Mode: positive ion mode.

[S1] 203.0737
  203.073   6 "precursor"
  161.026   15 "C6H9O3S+ (loss of C3H6)"
  143.016   22 "C6H7O2S+ (loss of C3H8O)"
  132.102   6
  127.039   25 "C6H7O3+ (loss of C3H8S)"
  117.000   3
  115.021   11 "C5H7OS+ (loss of C4H8O2)"
  113.006   5 "C5H5OS+ (loss of C4H10O2)"
  109.029   5 "C6H5O2+ (loss of C3H10OS)"
  101.006   21 "C4H5OS+"
  99.044   5 "C5H7O2+"
  99.026   3
  98.990   3
  97.029   100 "C5H5O2+"
  89.042   22 "C4H9S+"
  89.006   4 "C3H5OS+"
  87.027   6 "C4H7S+"
  86.097   5
  85.029   8 "C4H5O2+"
  85.011   6 "C4H5S+"
  81.034   9 "C5H5O+"
  77.006   3
Result: Ion formula probably C9H15O3S+. (p = 0.87). Retention 0.9 min.
Candidates, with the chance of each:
  IPTG, CC(C)SC1OC(CO)C(O)C(O)C1O as [M+H-2H2O]+ 0.13
  CC(C)SC1C2OCC(O2)C(O)C1O as [M+H-H2O]+ 0.07
  CC(C)SC1OC(C(O)CO)C(O)C1O as [M+H-2H2O]+ 0.06
  6-(hydroxymethyl)-5-propan-2-ylsulfanyloxane-2,3,4-triol, CC(C)SC1C(CO)OC(O)C(O)C1O as [M+H-2H2O]+ 0.05
  other 0.69

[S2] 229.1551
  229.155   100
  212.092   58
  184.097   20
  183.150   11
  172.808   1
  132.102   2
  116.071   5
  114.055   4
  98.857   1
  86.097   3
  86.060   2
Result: C11H21N2O3+; most likely C11H20N2O3 as [M+H]+. No structure assigned. Retention 1.1 min.

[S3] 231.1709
  231.171   25 "precursor"
  191.030   2
  185.165   15 "C10H21N2O+ (loss of CH2O2)"
  132.102   30 "C6H14NO2+ (loss of C5H9NO)"
  118.087   2
  93.073   1
  86.097   100 "C5H12N+"
Result: C11H23N2O3+; most likely C11H22N2O3 as [M+H]+. No structure assigned. (p = 0.98). Retention 1.5 min.
Candidates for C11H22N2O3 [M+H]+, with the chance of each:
  Valylleucine, CC(C)CC(NC(=O)C(N)C(C)C)C(=O)O 0.25
  ValylIsoleucine, CCC(C)C(NC(=O)C(N)C(C)C)C(=O)O 0.11
  Leucylvaline, CC(C)CC(N)C(=O)NC(C(=O)O)C(C)C 0.04
  other 0.60

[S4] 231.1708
  231.171   29 "precursor"
  214.144   100 "C11H20NO3+ (loss of NH3)"
  213.160   2
  168.139   32 "C10H18NO+ (loss of CH5NO2)"
  168.102   6 "C9H14NO2+ (loss of C2H9NO)"
  132.102   14 "C6H14NO2+ (loss of C5H9NO)"
  118.086   3
  115.075   1
  114.055   3
  100.076   33 "C5H10NO+"
  86.097   24 "C5H12N+"
  82.065   1
Result: Tentatively 2-(5-aminopentanoylamino)-4-methylpentanoic acid, CC(C)CC(NC(=O)CCCCN)C(=O)O or a related isomer (C11H22N2O3, [M+H]+). (p = 0.64). Retention 2.0 min.
Candidates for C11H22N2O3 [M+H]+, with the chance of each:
  2-(5-aminopentanoylamino)-4-methylpentanoic acid, CC(C)CC(NC(=O)CCCCN)C(=O)O 0.64
  other 0.36

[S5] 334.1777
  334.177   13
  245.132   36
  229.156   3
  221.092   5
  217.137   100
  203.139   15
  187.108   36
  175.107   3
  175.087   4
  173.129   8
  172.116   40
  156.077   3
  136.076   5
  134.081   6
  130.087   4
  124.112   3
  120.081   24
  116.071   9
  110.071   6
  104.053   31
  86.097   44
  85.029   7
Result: Ion formula probably C17H24N3O4+. A better scan would help confirm this. Some main peaks are unassigned, so the spectrum may be mixed. Retention 2.0 min.

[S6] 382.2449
  283.151   11
  282.144   6
  269.161   28 "C12H21N4O3+"
  265.116   7
  251.151   91 "C12H19N4O2+"
  237.124   10 "C12H17N2O3+"
  234.124   23 "C12H16N3O2+"
  223.156   47 "C11H19N4O+"
  219.134   5 "C9H19N2O4+"
  192.102   10 "C11H14NO2+"
  178.134   18 "C10H16N3+"
  173.129   8 "C8H17N2O2+"
  169.059   5
  166.061   25 "C7H8N3O2+"
  156.077   6 "C6H10N3O2+"
  138.066   8 "C6H8N3O+"
  136.076   22 "C8H10NO+"
  129.102   5 "C6H13N2O+"
  120.081   8 "C8H10N+"
  110.071   100 "C5H8N3+"
  86.097   35 "C5H12N+"
  84.081   9 "C5H10N+"
Result: Tentatively CCC(C)C(N)C(=O)NC(Cc1cnc[nH]1)C(=O)NC(CC(C)C)C(=O)O or a related isomer (C18H31N5O4, [M+H]+). Likely class: Polypeptides. (p = 0.52). Retention 2.1 min.
Candidates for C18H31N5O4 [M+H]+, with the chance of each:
  CC(C)CC(N)C(=O)NC(Cc1cnc[nH]1)C(=O)NC(CC(C)C)C(=O)O 0.15
  CCC(C)C(NC(=O)C(Cc1cnc[nH]1)NC(=O)C(N)CC(C)C)C(=O)O 0.09
  CCC(C)C(N)C(=O)NC(Cc1cnc[nH]1)C(=O)NC(CC(C)C)C(=O)O 0.05
  CCC(C)C(N)C(=O)NC(Cc1cnc[nH]1)C(=O)NC(C(=O)O)C(C)CC 0.04
  other 0.67

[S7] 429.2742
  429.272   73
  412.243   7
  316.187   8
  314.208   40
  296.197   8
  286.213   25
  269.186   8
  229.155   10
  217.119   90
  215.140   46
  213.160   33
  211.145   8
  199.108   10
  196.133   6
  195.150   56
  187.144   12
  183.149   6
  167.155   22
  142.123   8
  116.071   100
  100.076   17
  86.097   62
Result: Fragments with one fitting formula: 167.155 C10H19N2+, 142.123 C8H16NO+, 116.071 C5H10NO2+, 100.076 C5H10NO+, 86.097 C5H12N+. Possible markers: 86.097 (leucine or isoleucine immonium). Ranked ion formulas (unconfirmed): C25H37N2O4+, score 0.45. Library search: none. Retention 2.1 min.

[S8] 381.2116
  381.212   100 "precursor"
  310.175   4 "C13H25N3NaO4+ (loss of C3H5NO)"
  282.143   62 "C11H21N3NaO4+ (loss of C5H9NO)"
  268.127   14 "C10H19N3NaO4+"
  264.134   4 "C13H18N3O3+"
  179.043   8 "C6H8N2NaO3+"
  169.059   16 "C5H10N2NaO3+"
  151.048   4 "C5H8N2NaO2+"
  147.113   4 "C6H15N2O2+"
  137.080   4
  136.076   17 "C8H10NO+"
  131.081   5 "C5H11N2O2+"
  130.086   4 "C6H12NO2+"
  129.103   5 "C6H13N2O+"
  120.081   7 "C8H10N+"
  118.086   7 "C5H12NO2+"
  116.071   6 "C5H10NO2+"
  110.071   6 "C5H8N3+"
  101.071   6 "C4H9N2O+"
  86.097   14 "C5H12N+"
  84.081   7 "C5H10N+"
  84.045   4 "C4H6NO+"
Result: Tentatively Leu-Gln-Val, CC(C)CC(N)C(=O)NC(CCC(N)=O)C(=O)NC(C(=O)O)C(C)C or a related isomer (C16H30N4O5, [M+Na]+). Another ion of the same compound would help confirm this. (p = 0.51). Retention 2.1 min.

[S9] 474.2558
  357.178   43 "C15H25N4O6+"
  340.150   7 "C15H22N3O6+"
  298.140   10 "C13H20N3O5+"
  252.134   7 "C12H18N3O3+"
  244.093   79 "C9H14N3O5+"
  242.150   9 "C11H20N3O3+"
  231.171   28 "C11H23N2O3+"
  226.083   31 "C9H12N3O4+"
  216.098   45 "C8H14N3O4+"
  215.140   12 "C10H19N2O3+"
  201.124   8 "C9H17N2O3+"
  199.072   19 "C8H11N2O4+"
  187.108   6 "C8H15N2O3+"
  185.056   10 "C7H9N2O4+"
  181.061   10 "C8H9N2O3+"
  171.077   9 "C7H11N2O3+"
  157.062   8 "C6H9N2O3+"
  118.087   7 "C5H12NO2+"
  102.055   23 "C4H8NO2+"
  87.056   15 "C3H7N2O+"
  86.097   100 "C5H12N+"
  84.045   12 "C4H6NO+"
Result: Ion formula probably C20H36N5O8+. (p = 0.69). Retention 2.1 min.
Candidates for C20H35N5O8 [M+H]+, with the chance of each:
  CC(C)CC(NC(=O)C(CCC(=O)O)NC(=O)C(N)CC(N)=O)C(=O)NC(C(=O)O)C(C)C (in silico) 0.07
  CCC(C)C(NC(=O)C(CCC(=O)O)NC(=O)C(N)CC(N)=O)C(=O)NC(C(=O)O)C(C)C (in silico) 0.03
  other 0.90

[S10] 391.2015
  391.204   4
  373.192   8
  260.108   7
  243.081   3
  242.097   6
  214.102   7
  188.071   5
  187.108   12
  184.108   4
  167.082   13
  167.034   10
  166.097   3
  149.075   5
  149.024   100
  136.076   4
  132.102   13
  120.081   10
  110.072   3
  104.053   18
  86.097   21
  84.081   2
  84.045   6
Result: Fragments with one fitting formula: 167.082 C8H11N2O2+, 132.102 C6H14NO2+, 120.081 C8H10N+, 86.097 C5H12N+, 84.045 C4H6NO+. Possible markers: 86.097 (leucine or isoleucine immonium). Ranked ion formulas (unconfirmed): C16H31N4O5S+, score 0.45; C24H27N2O3+, score 0.39. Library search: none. Retention 2.1 min.

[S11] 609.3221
  397.282   60
  369.287   24
  298.213   30 "C15H28N3O3+"
  292.131   8
  270.218   23 "C14H28N3O2+"
  253.191   14 "C14H25N2O2+"
  237.125   8 "C15H18NaO+"
  230.115   8
  225.197   7 "C13H25N2O+"
  213.124   100 "C10H17N2O3+"
  199.145   34 "C10H19N2O2+"
  182.119   8 "C10H16NO2+"
  181.134   80 "C10H17N2O+"
  171.150   26 "C9H19N2O+"
  154.123   10 "C9H16NO+"
  153.139   9 "C9H17N2+"
  136.076   17 "C8H10NO+"
  120.081   24 "C8H10N+"
  117.103   10 "C5H13N2O+"
  116.071   15 "C5H10NO2+"
  101.071   14 "C4H9N2O+"
  86.097   24 "C5H12N+"
Result: Ion formula probably C26H46N6NaO9+. Another ion of the same compound would help confirm this. (p = 0.70). Retention 2.1 min.

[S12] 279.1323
  279.132   100 "precursor"
  209.089   4 "C8H14N2NaO3+ (loss of C4H6O)"
  180.063   76 "C7H11NNaO3+ (loss of C5H9NO)"
  164.071   14 "C9H10NO2+"
  152.071   6 "C8H10NO2+"
  149.024   14 "C8H5O3+"
  136.076   5 "C8H10NO+"
  132.103   5 "C6H14NO2+"
  120.105   4
  120.081   97 "C8H10N+"
  110.072   7
  86.097   13 "C5H12N+"
Result: Ion formula probably C12H20N2NaO4+. A better scan would help confirm this. (p = 0.86). Retention 2.1 min.

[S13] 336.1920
  336.192   4 "precursor"
  319.125   8
  247.143   5
  244.167   2
  237.123   2
  219.149   3
  219.113   17 "C12H15N2O2+"
  204.120   2
  204.100   3
  203.119   3
  191.118   33 "C11H15N2O+"
  189.123   5 "C8H17N2O3+"
  171.113   10 "C8H15N2O2+"
  166.087   7 "C9H12NO2+"
  143.118   32 "C7H15N2O+"
  130.087   2
  126.022   3
  121.084   4
  120.081   100 "C8H10N+"
  118.086   8 "C5H12NO2+"
  86.097   2
  84.081   4
Result: Tentatively Ala-Phe-Val, CC(N)C(=O)NC(Cc1ccccc1)C(=O)NC(C(=O)O)C(C)C or a related isomer (C17H25N3O4, [M+H]+). (p = 0.52). Retention 2.2 min.

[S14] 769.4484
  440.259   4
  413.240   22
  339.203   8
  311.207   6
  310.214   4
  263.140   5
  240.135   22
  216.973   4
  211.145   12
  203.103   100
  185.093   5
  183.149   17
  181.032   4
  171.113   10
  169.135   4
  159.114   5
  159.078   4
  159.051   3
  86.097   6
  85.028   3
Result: Fragments with one fitting formula: 171.113 C8H15N2O2+, 86.097 C5H12N+. No formula scored well. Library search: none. Retention 2.2 min.

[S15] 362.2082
  362.208   11 "precursor"
  345.181   7 "C19H25N2O4+ (loss of NH3)"
  263.139   52 "C14H19N2O3+ (loss of C5H9NO)"
  249.161   1
  248.129   1
  247.145   100 "C14H19N2O2+"
  230.118   33 "C14H16NO2+"
  229.134   2
  219.150   2
  217.137   3
  215.139   3
  204.103   2
  202.123   8 "C13H16NO+"
  201.139   11 "C13H17N2+"
  136.076   4 "C8H10NO+"
  131.049   8 "C9H7O+"
  120.081   88 "C8H10N+"
  116.071   68 "C5H10NO2+"
  114.055   2
  103.054   2
  100.076   12 "C5H10NO+"
  86.097   2
Result: Tentatively Val-Phe-Pro, CC(C)C(N)C(=O)NC(Cc1ccccc1)C(=O)N1CCCC1C(=O)O or a related isomer (C19H27N3O4, [M+H]+). Likely class: Carboxylic acids and derivatives. (p = 0.51). Retention 2.2 min.

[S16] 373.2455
  355.234   17 "C17H31N4O4+ (loss of H2O)"
  311.161   35
  243.135   3
  242.150   24 "C11H20N3O3+"
  229.156   4
  225.124   8 "C11H17N2O3+"
  224.140   14 "C11H18N3O2+"
  214.155   14 "C10H20N3O2+"
  203.140   3
  197.129   25 "C10H17N2O2+"
  197.092   3
  196.145   33 "C10H18N3O+"
  169.134   4
  157.134   3
  143.118   4 "C7H15N2O+"
  132.102   33 "C6H14NO2+"
  131.118   9 "C6H15N2O+"
  129.066   5 "C5H9N2O2+"
  101.071   4
  86.097   100 "C5H12N+"
  84.045   10 "C4H6NO+"
  83.061   8 "C4H7N2+"
Result: Tentatively Gln-Leu-Ile, CCC(C)C(NC(=O)C(CC(C)C)NC(=O)C(N)CCC(N)=O)C(=O)O or a related isomer (C17H32N4O5, [M+H]+). (p = 0.51). Retention 2.2 min.

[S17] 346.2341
  328.223   6 "C16H30N3O4+ (loss of H2O)"
  245.187   2
  243.134   3
  233.150   27 "C10H21N2O4+"
  215.140   55 "C10H19N2O3+"
  197.129   8 "C10H17N2O2+"
  187.144   100 "C9H19N2O2+"
  185.072   1
  169.134   8 "C9H17N2O+"
  152.107   11 "C9H14NO+"
  143.118   3
  142.123   24 "C8H16NO+"
  132.102   11 "C6H14NO2+"
  125.108   5 "C7H13N2+"
  116.071   2
  101.071   7 "C4H9N2O+"
  86.097   72 "C5H12N+"
  84.045   1
Result: Tentatively Thr-Leu-Ile, CCC(C)C(NC(=O)C(CC(C)C)NC(=O)C(N)C(C)O)C(=O)O or a related isomer (C16H31N3O5, [M+H]+). (p = 0.52). Retention 2.2 min.
Candidates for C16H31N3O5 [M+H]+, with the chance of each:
  Thr-Ile-Ile, CCC(C)C(NC(=O)C(NC(=O)C(N)C(C)O)C(C)CC)C(=O)O 0.13
  Thr-Ile-Leu, CCC(C)C(NC(=O)C(N)C(C)O)C(=O)NC(CC(C)C)C(=O)O 0.07
  Thr-Leu-Ile, CCC(C)C(NC(=O)C(CC(C)C)NC(=O)C(N)C(C)O)C(=O)O 0.05
  other 0.75

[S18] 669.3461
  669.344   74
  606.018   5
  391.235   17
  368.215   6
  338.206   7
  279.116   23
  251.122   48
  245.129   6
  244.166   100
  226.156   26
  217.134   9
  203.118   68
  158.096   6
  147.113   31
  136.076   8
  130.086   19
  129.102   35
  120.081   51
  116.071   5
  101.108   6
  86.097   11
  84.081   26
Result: Fragments with one fitting formula: 158.096 C11H12N+, 147.113 C6H15N2O2+, 136.076 C8H10NO+, 130.086 C6H12NO2+, 129.102 C6H13N2O+, 120.081 C8H10N+, 116.071 C5H10NO2+, 101.108 C5H13N2+, 86.097 C5H12N+, 84.081 C5H10N+. Possible markers: 120.081 (phenylalanine immonium), 84.081 (lysine or pipecolate immonium). No formula scored well. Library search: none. Retention 2.2 min.

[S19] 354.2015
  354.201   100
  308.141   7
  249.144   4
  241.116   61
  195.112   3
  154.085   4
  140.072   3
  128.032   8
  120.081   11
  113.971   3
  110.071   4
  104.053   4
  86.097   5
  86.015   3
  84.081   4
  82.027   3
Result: Fragments with one fitting formula: 120.081 C8H10N+, 110.071 C5H8N3+, 86.097 C5H12N+, 84.081 C5H10N+. Possible markers: 120.081 (phenylalanine immonium). No formula scored well. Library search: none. Retention 2.2 min.

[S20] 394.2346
  394.238   1 "precursor"
  277.155   13 "C15H21N2O3+"
  263.140   6 "C14H19N2O3+"
  249.160   53 "C14H21N2O2+"
  245.134   1
  235.145   22 "C13H19N2O2+"
  231.171   7 "C11H23N2O3+"
  217.138   3
  204.140   2
  190.123   1
  172.115   1
  136.076   100 "C8H10NO+"
  120.081   2
  119.050   1
  118.086   1
  104.054   1
  91.054   3
  86.097   23 "C5H12N+"
Result: Tentatively Tyr-Leu-Val, CC(C)CC(NC(=O)C(N)Cc1ccc(O)cc1)C(=O)NC(C(=O)O)C(C)C or a related isomer (C20H31N3O5, [M+H]+). (p = 0.53). Retention 2.2 min.
Candidates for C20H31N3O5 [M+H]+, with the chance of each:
  Tyr-Leu-Val, CC(C)CC(NC(=O)C(N)Cc1ccc(O)cc1)C(=O)NC(C(=O)O)C(C)C 0.35
  Tyr-Ile-Val, CCC(C)C(NC(=O)C(N)Cc1ccc(O)cc1)C(=O)NC(C(=O)O)C(C)C 0.05
  Tyr-Val-Leu, CC(C)CC(NC(=O)C(NC(=O)C(N)Cc1ccc(O)cc1)C(C)C)C(=O)O 0.04
  other 0.56

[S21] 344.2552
  344.253   1 "precursor"
  280.130   3
  245.186   3
  231.171   6 "C11H23N2O3+"
  227.176   13 "C12H23N2O2+"
  215.140   1
  213.160   15 "C11H21N2O2+"
  212.068   1
  199.181   31 "C11H23N2O+"
  185.165   46 "C10H21N2O+"
  182.082   4 "C9H12NO3+"
  154.087   6 "C8H12NO2+"
  132.103   1
  116.071   7 "C5H10NO2+"
  86.097   100 "C5H12N+"
Result: Tentatively Val-Leu-Ile, CCC(C)C(NC(=O)C(CC(C)C)NC(=O)C(N)C(C)C)C(=O)O or a related isomer (C17H33N3O4, [M+H]+). Likely class: Polypeptides. (p = 0.51). Retention 2.2 min.

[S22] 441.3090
  441.308   78 "precursor"
  418.160   4
  400.151   5
  342.145   11
  326.244   100 "C17H32N3O3+"
  298.248   29 "C16H32N3O2+"
  245.091   6
  229.155   61 "C11H21N2O3+"
  215.140   22 "C10H19N2O3+"
  213.161   13 "C11H21N2O2+"
  196.134   14 "C11H18NO2+"
  195.150   99 "C11H19N2O+"
  185.165   18 "C10H21N2O+"
  167.154   6 "C10H19N2+"
  140.144   9 "C9H18N+"
  129.102   9 "C6H13N2O+"
  120.081   21 "C8H10N+"
  118.086   6 "C5H12NO2+"
  116.071   65 "C5H10NO2+"
  114.092   10 "C6H12NO+"
  86.097   24 "C5H12N+"
  84.081   7 "C5H10N+"
Result: C22H41N4O5+; most likely C22H40N4O5 as [M+H]+. No structure assigned. (p = 0.74). Retention 2.2 min.

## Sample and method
Sample origin: Mus musculus
Instrument: Q Exactive
Preparation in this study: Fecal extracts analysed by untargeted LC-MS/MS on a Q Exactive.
Material: feces
Medium: high-fat diet
Treatment: BSH active (BSH+)
Data set: BSH diet mouse fecal QE
Accession: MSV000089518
